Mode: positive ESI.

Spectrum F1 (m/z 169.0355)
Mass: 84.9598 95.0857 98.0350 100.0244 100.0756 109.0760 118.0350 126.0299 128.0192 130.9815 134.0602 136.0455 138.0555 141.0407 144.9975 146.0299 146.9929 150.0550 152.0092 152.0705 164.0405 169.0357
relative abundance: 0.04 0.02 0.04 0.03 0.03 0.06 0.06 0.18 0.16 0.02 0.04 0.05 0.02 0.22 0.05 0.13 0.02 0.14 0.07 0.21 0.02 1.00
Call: [M+H]+ of C5H4N4O3; a weak lead is Uric acid, O=c1[nH]c(=O)c2[nH]c(O)nc2[nH]1 or something close to it. Eluted at 20 s.

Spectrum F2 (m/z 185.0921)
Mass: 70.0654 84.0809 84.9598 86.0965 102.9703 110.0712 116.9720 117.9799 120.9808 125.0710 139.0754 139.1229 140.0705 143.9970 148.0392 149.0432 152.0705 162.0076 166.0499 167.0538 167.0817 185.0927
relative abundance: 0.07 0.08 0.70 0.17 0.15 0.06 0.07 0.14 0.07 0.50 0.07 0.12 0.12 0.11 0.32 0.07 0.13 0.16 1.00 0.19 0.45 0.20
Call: Best ion formula, uncertain: C8H13N2O3+. Some main peaks are unassigned, so the spectrum may be mixed. Eluted at 26 s.

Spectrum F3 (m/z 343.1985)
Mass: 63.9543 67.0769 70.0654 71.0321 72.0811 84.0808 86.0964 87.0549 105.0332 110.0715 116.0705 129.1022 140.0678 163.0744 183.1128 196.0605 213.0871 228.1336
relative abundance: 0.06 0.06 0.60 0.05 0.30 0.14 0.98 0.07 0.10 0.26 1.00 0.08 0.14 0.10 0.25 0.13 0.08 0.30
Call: [M+H]+ of C15H26N4O5; a weak lead is Leu-Asn-Pro, CC(C)CC(N)C(=O)NC(CC(N)=O)C(=O)N1CCCC1C(=O)O or something close to it. Confidence 0.51. Eluted at 37 s.
Structure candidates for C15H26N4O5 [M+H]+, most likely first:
  Leu-Asn-Pro, CC(C)CC(N)C(=O)NC(CC(N)=O)C(=O)N1CCCC1C(=O)O (0.38)
  Ile-Asn-Pro, CCC(C)C(N)C(=O)NC(CC(N)=O)C(=O)N1CCCC1C(=O)O (0.07)
  other (0.55)
Peaks:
  m/z 228.1336 C10H18N3O3+
  m/z 213.0871 C9H13N2O4+
  m/z 196.0605 C9H10NO4+
  m/z 183.1128 C9H15N2O2+
  m/z 163.0744 C10H11O2+
  m/z 129.1022 C6H13N2O+
  m/z 116.0705 C5H10NO2+
  m/z 110.0715 C5H8N3+
  m/z 105.0332 C7H5O+
  m/z 87.0549 C3H7N2O+
  m/z 86.0964 C5H12N+
  m/z 84.0808 C5H10N+
  m/z 72.0811 C4H10N+
  m/z 70.0654 C4H8N+

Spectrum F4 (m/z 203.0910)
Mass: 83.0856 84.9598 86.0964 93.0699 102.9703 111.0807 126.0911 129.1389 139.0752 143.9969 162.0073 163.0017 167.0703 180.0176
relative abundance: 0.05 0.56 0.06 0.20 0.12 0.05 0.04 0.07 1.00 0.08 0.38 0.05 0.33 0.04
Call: Best ion formula, uncertain: C9H15O5+. Confidence 0.66. Eluted at 92 s.
Peaks:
  m/z 167.0703 C9H11O3+ loss of 2 H2O
  m/z 139.0752 C8H11O2+ loss of CH2O2 + H2O
  m/z 111.0807 C7H11O+ loss of C2H4O4
  m/z 93.0699 C7H9+
  m/z 83.0856 C6H11+

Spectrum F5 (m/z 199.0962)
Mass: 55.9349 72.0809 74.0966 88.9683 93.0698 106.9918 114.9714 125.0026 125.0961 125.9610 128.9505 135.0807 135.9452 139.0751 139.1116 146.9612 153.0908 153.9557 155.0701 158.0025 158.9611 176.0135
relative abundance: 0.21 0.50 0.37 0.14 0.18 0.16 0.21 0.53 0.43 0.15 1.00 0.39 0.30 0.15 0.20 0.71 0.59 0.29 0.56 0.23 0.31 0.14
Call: Likely formula C10H14O4 ([M+H]+, ion C10H15O4+). Some main peaks are unassigned, so the spectrum may be mixed. Eluted at 149 s.

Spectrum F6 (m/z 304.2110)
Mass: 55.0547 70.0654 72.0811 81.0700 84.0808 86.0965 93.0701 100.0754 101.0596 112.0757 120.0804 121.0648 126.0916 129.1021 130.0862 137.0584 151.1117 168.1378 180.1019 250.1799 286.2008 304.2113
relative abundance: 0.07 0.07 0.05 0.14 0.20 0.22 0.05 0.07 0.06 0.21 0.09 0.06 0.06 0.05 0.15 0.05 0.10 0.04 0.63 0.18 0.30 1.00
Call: Likely formula C15H29NO5 ([M+H]+, ion C15H30NO5+). Confidence 0.95. Eluted at 160 s.
Peaks:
  m/z 304.2113 C15H30NO5+ (precursor)
  m/z 286.2008 C15H28NO4+ loss of H2O
  m/z 250.1799 C15H24NO2+ loss of 3 H2O
  m/z 168.1378 C10H18NO+
  m/z 151.1117 C10H15O+
  m/z 130.0862 C6H12NO2+
  m/z 126.0916 C7H12NO+
  m/z 121.0648 C8H9O+
  m/z 120.0804 C8H10N+
  m/z 112.0757 C6H10NO+
  m/z 101.0596 C5H9O2+
  m/z 100.0754 C5H10NO+
  m/z 93.0701 C7H9+
  m/z 86.0965 C5H12N+
  m/z 84.0808 C5H10N+
  m/z 81.0700 C6H9+
  m/z 72.0811 C4H10N+
  m/z 70.0654 C4H8N+
  m/z 55.0547 C4H7+

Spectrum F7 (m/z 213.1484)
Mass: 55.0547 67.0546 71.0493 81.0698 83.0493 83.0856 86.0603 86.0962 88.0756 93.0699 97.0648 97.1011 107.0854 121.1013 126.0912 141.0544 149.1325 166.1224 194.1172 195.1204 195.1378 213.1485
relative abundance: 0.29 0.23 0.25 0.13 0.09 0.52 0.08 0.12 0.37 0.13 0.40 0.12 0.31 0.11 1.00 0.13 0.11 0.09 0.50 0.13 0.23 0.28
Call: Mass differences fit H2O to 195.1378, CH2O2 + H2O to 149.1325. By mass alone: 166.1224 C10H16NO+, 149.1325 C11H17+, 141.0544 C7H9O3+, 121.1013 C9H13+, 107.0854 C8H11+, 97.1011 C7H13+, 97.0648 C6H9O+, 93.0699 C7H9+, 83.0856 C6H11+, 83.0493 C5H7O+, 81.0698 C6H9+, 71.0493 C4H7O+, 67.0546 C5H7+, 55.0547 C4H7+. Eluted at 163 s.

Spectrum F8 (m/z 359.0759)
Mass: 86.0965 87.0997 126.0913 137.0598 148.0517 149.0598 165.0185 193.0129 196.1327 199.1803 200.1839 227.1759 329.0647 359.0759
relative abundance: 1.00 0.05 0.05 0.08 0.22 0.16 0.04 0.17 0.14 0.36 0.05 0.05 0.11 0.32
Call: Mass differences fit CH2O to 329.0647. By mass alone: 86.0965 C5H12N+. Commonly read as 86.0965 (leucine or isoleucine immonium), though other structures fit. Eluted at 180 s.

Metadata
Sample origin: Rattus norvegicus
Mass spectrometer: maXis
Preparation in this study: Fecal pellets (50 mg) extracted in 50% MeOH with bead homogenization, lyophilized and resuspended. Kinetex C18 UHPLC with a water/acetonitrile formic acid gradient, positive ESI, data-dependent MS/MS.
Material: feces
Method: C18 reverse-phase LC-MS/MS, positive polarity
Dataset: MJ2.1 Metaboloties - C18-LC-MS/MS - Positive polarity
Keywords: MJ2.1 metabolites
